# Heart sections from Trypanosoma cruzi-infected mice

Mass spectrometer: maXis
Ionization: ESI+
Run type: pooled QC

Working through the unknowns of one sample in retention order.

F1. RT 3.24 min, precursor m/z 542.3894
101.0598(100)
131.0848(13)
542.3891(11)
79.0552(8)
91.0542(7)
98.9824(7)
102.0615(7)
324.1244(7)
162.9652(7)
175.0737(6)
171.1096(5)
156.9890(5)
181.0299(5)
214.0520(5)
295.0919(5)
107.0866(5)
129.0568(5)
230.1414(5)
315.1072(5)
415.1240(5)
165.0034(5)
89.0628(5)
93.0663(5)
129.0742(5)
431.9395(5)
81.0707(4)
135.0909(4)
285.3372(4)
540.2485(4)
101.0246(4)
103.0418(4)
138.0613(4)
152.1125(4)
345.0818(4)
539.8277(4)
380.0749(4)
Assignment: Tentative composition C26H56NO10+. This spectrum alone may not be enough to confirm it.
Fragment ions: m/z 79.0552 C6H7+ | m/z 81.0707 C6H9+ | m/z 91.0542 C7H7+ | m/z 101.0246 C4H5O3+ | m/z 101.0598 C5H9O2+ | m/z 107.0866 C8H11+ | m/z 131.0848 C10H11+ | m/z 165.0034 C4H5O7+ | m/z 175.0737 C11H11O2+ | m/z 542.3891 C26H56NO10+ precursor

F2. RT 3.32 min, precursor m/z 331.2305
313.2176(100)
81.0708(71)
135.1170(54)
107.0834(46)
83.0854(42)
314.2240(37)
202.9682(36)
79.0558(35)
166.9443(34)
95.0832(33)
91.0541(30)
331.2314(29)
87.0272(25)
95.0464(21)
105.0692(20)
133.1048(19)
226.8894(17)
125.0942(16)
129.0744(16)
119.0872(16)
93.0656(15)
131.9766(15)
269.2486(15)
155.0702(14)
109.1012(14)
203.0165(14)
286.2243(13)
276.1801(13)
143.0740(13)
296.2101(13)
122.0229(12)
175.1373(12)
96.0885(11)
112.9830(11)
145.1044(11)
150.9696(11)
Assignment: Tentative formulas, best first: C18H35O3S+ (score 0.28, explains 58%). Losses from the precursor: H2O to 313.2176.

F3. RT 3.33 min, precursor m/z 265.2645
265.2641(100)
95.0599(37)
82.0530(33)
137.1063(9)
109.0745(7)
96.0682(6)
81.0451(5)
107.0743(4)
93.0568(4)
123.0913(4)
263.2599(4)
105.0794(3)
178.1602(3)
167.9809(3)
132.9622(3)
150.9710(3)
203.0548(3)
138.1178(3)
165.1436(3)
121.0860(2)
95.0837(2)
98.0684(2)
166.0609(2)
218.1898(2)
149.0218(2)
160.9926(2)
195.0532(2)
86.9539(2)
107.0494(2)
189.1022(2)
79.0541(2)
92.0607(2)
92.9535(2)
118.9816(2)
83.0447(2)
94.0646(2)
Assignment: Tentative formulas, best first: C17H33N2+ (score 0.67, explains 65%). The first would be C17H32N2 as [M+H]+. Under C17H33N2+: main product ions: 178.1602 C12H20N+, 137.1063 C8H13N2+, 123.0913 C7H11N2+, 109.0745 C6H9N2+, 95.0599 C5H7N2+, 94.0646 C6H8N+, 81.0451 C4H5N2+, 79.0541 C6H7+.

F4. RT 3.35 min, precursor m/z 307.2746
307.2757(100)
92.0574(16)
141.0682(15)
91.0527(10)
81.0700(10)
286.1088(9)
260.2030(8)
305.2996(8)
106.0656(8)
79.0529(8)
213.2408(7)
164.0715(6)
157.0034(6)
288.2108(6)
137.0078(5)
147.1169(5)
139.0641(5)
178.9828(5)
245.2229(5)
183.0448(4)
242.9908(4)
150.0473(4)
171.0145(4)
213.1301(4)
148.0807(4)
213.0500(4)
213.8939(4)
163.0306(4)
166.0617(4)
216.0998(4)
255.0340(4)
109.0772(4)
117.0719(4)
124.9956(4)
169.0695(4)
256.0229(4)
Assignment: No confident match or formula.

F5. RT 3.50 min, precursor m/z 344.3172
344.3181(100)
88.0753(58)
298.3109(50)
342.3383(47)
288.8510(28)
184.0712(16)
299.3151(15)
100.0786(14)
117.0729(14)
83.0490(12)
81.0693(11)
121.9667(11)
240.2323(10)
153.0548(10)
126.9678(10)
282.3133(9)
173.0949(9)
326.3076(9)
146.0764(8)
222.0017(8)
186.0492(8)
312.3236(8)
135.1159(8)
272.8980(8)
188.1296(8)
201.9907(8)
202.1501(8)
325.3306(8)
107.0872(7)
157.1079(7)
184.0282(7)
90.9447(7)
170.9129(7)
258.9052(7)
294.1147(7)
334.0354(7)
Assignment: Tentative composition C20H42NO3+.

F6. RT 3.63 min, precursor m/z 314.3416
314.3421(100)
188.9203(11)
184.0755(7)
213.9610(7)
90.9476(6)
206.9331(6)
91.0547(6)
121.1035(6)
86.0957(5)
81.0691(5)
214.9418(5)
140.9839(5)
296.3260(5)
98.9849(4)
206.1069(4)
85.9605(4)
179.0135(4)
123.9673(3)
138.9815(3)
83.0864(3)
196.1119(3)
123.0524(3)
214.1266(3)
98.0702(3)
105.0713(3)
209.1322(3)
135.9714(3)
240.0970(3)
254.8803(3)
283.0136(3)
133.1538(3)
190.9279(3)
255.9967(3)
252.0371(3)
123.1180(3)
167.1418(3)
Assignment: Unknown.

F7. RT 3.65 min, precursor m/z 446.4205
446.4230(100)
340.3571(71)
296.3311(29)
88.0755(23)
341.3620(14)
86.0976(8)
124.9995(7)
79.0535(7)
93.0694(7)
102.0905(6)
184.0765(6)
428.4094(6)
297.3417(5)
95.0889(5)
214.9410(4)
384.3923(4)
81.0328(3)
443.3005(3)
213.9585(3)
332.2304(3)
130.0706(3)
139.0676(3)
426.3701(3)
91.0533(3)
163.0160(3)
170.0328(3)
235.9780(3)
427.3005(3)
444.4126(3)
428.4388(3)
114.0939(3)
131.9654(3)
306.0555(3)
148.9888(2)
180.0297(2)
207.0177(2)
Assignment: Likely formula C26H55NO4 ([M+H]+, ion C26H56NO4+). A better scan would help confirm this.
Fragment ions: m/z 79.0535 C6H7+ | m/z 81.0328 C5H5O+ | m/z 86.0976 C5H12N+ | m/z 88.0755 C4H10NO+ | m/z 91.0533 C7H7+ | m/z 93.0694 C7H9+ | m/z 102.0905 C5H12NO+ | m/z 296.3311 C20H42N+ | m/z 340.3571 C22H46NO+ | m/z 428.4094 C26H54NO3+ (H2O lost) | m/z 446.4230 C26H56NO4+ precursor
Ranked candidates for C26H55NO4 [M+H]+: CCCCCCCCCCCCCCCCCCN(CCO)CCOCCOCCO (in silico) (11%) | other (89%)

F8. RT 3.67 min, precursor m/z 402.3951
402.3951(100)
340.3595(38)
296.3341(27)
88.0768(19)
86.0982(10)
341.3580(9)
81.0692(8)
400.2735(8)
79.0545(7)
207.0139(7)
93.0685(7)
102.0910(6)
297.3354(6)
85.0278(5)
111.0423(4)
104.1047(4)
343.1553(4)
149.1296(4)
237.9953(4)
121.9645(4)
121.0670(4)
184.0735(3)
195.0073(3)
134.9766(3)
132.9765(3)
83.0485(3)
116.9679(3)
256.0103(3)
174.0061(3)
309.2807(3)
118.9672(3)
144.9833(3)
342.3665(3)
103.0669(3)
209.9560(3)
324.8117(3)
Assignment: Unassigned.

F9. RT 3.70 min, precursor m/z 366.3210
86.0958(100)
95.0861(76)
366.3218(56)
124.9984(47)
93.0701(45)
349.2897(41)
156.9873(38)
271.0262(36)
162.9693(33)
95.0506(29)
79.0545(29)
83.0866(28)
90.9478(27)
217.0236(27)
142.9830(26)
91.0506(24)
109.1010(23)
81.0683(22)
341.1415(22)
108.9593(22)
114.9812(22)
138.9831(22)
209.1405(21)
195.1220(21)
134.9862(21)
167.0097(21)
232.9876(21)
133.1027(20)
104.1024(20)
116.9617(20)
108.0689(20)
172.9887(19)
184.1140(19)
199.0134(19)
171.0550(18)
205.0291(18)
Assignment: No annotation.

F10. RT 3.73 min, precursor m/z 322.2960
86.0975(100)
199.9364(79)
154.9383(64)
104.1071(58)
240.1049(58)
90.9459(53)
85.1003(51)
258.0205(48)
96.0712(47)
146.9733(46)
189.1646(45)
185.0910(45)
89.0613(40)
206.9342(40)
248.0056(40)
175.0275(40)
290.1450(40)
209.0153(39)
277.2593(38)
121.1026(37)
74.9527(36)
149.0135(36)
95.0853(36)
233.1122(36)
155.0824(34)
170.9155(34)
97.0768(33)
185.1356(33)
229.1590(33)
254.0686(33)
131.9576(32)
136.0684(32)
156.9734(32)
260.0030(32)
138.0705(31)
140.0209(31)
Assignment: Tentative composition C17H40NO4+. This spectrum alone may not be enough to confirm it. Much of the strong signal is not assigned to this ion.

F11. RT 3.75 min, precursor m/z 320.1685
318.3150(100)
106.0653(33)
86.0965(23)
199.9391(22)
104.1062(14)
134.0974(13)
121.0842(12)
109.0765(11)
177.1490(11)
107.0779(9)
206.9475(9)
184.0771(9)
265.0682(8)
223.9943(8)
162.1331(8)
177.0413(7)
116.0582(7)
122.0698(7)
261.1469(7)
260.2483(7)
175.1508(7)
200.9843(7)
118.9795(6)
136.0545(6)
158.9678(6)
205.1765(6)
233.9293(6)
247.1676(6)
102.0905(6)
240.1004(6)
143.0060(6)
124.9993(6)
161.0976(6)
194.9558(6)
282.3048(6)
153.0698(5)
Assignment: Unknown.

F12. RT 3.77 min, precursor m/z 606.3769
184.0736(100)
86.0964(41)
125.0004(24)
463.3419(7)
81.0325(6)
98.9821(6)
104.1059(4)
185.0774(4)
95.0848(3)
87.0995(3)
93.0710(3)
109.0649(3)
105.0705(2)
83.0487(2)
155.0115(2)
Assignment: A weak lead: PC 22:2;O, C30H56NO9P, [M+H]+.
Fragment ions: m/z 81.0325 C5H5O+ | m/z 86.0964 C5H12N+ | m/z 104.1059 C5H14NO+ | m/z 125.0004 C2H6O4P+ | m/z 463.3419 C28H47O5+

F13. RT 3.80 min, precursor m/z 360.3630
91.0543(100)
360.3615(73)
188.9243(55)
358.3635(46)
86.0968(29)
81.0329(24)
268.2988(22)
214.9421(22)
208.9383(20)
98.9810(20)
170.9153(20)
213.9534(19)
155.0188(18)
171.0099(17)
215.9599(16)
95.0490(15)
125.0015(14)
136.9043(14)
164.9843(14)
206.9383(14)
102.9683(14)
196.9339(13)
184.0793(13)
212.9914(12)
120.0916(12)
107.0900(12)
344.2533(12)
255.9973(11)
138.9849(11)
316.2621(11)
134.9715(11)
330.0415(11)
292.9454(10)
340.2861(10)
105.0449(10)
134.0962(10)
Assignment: [M]+ of C25H46N; a weak lead is Cetalkonium, CCCCCCCCCCCCCCCC[N+](C)(C)Cc1ccccc1 or something close to it. Much of the strong signal is not assigned to this ion.

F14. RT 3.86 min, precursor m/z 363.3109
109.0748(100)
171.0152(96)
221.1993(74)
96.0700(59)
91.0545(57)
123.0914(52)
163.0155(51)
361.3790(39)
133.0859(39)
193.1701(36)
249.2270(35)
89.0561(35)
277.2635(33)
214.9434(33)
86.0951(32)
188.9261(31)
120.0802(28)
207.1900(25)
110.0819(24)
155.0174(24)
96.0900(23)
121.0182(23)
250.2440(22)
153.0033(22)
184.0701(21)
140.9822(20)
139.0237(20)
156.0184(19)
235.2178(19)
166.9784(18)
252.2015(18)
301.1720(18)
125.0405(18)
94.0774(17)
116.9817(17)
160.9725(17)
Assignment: No annotation.

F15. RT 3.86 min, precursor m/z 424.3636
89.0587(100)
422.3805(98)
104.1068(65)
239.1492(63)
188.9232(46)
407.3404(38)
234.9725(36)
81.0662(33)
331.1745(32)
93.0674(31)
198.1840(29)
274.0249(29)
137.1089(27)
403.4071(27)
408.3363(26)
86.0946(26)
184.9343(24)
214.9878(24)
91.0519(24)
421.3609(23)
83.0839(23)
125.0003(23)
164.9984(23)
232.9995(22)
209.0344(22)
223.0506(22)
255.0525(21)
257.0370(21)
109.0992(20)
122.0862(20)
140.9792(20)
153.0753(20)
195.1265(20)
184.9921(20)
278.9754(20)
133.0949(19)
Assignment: Tentative composition C22H50NO6+. Much of the strong signal is not assigned to this ion.

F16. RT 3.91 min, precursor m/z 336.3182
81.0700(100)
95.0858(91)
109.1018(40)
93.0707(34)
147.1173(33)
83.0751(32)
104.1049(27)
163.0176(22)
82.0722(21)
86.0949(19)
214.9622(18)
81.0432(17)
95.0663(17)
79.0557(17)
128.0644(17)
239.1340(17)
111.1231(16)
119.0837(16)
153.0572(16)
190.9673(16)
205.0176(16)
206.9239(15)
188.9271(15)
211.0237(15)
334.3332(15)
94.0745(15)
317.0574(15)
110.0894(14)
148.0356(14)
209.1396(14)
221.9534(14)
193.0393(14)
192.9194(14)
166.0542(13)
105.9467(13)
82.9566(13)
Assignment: Not annotated.
